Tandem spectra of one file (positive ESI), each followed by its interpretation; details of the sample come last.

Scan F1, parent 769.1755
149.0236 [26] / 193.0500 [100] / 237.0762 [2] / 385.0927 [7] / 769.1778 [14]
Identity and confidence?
Ion formula probably C40H33O16+. Confidence 0.69. It comes off at 6.1 min.
Fragment ions: 149.0236 C8H5O3+ | 193.0500 C10H9O4+ | 385.0927 C20H17O8+ | 769.1778 C40H33O16+ precursor
Ranked candidates for C40H32O16 [M+H]+: O=C1OCCOC(=O)c2ccc(cc2)C(=O)OCCOC(=O)c2ccc(cc2)C(=O)OCCOC(=O)c2ccc(cc2)C(=O)OCCOC(=O)c2ccc1cc2 (0.33) | something else (0.67)

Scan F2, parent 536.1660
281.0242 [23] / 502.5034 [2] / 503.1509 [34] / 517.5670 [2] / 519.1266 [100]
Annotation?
Reads as siloxane background ion. A better scan would help confirm this. Confidence 0.93. It comes off at 5.5 min.

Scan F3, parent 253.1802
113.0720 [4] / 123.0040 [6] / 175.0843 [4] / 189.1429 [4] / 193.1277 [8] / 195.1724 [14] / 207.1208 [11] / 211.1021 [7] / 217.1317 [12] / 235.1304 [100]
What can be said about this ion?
Ion formula C15H25O3+; adduct and structure open. A better scan would help confirm this. Some main peaks are unassigned, so the spectrum may be mixed. It comes off at 5.7 min.

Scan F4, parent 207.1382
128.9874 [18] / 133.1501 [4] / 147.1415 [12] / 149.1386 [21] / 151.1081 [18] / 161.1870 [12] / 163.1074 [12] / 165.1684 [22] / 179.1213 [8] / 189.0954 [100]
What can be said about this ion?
Ion formula C13H19O2+; adduct and structure open. A better scan would help confirm this. Some main peaks are unassigned, so the spectrum may be mixed. It comes off at 6.0 min.

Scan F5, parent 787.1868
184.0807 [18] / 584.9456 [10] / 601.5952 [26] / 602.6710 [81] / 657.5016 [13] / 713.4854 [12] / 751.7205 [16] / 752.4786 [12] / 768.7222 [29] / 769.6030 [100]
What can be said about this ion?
Ion formula probably C40H35O17+. This ion alone may not settle the call. Some main peaks are unassigned, so the spectrum may be mixed. It comes off at 6.2 min.

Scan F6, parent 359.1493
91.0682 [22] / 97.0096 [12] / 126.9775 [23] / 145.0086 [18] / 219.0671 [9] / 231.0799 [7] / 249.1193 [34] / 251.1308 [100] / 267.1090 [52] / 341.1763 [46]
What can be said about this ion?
Ion formula probably C20H23O6+. A better scan would help confirm this. Some main peaks are unassigned, so the spectrum may be mixed. It comes off at 5.7 min.

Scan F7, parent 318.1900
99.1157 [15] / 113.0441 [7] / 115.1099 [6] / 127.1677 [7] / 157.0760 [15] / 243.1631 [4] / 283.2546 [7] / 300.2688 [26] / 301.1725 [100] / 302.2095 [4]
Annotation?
Ion formula C15H28NO6+; adduct and structure open. A better scan would help confirm this. Some main peaks are unassigned, so the spectrum may be mixed. It comes off at 6.2 min.

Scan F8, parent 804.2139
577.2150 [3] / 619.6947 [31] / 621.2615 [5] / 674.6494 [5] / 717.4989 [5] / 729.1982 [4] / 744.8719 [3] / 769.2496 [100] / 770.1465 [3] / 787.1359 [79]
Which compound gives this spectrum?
Ion formula probably C40H38NO17+. This ion alone may not settle the call. Some main peaks are unassigned, so the spectrum may be mixed. It comes off at 6.0 min.

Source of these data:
Organism or sample type: Homo sapiens
MS platform: LTQ Orbitrap Velos
Study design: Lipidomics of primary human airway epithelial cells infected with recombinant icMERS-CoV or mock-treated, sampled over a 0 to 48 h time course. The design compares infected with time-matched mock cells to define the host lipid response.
Preparation in this study: MPLEx chloroform/methanol extraction of cells; lipid (organic) phase dried and analysed by reversed-phase LC-MS/MS on LTQ Orbitrap Velos, positive mode, HSS T3 column.
Extract: MPLEx chloroform/methanol, lipid phase
Method: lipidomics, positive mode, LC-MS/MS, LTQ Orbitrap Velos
Time: 36 h
Treatment: icMERS-CoV infection
Material: primary human airway epithelial cells
Title: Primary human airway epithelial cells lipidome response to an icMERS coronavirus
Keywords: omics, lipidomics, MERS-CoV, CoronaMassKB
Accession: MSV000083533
